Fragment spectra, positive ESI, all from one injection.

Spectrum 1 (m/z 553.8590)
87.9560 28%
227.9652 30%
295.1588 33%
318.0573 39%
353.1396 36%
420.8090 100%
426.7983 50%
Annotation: Reads as inorganic or metal-containing ion. Elutes at 47.5 min. Energy setting: 30.

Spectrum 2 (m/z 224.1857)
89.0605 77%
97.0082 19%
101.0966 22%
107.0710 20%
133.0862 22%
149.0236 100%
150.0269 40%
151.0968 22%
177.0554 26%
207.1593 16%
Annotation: Ion formula C10H26NO4+; adduct and structure open. Some main peaks are unassigned, so the spectrum may be mixed. Elutes at 47.6 min. Energy setting: 30.

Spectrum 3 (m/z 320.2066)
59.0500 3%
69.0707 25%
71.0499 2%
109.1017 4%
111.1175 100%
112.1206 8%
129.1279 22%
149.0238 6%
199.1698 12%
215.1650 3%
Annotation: Ion C15H30NO6+, likely [M+NH4]+ of C15H26O6; structure open. The spectrum may be mixed. Elutes at 47.7 min. Energy setting: 30.
Peak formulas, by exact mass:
  69.0707: C5H9+
  109.1017: C8H13+
  111.1175: C8H15+
  129.1279: C8H17O+ (C7H13NO5 lost)
  149.0238: C8H5O3+ (C7H25NO3 lost)
  199.1698: C12H23O2+ (C3H7NO4 lost)

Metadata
Organism listed for the study: Reticulitermes speratus
Acquired on: Q Exactive
Sample: tissue: Queen food; isolate: QF_MT552; organism: Reticulitermes speratus
Accession: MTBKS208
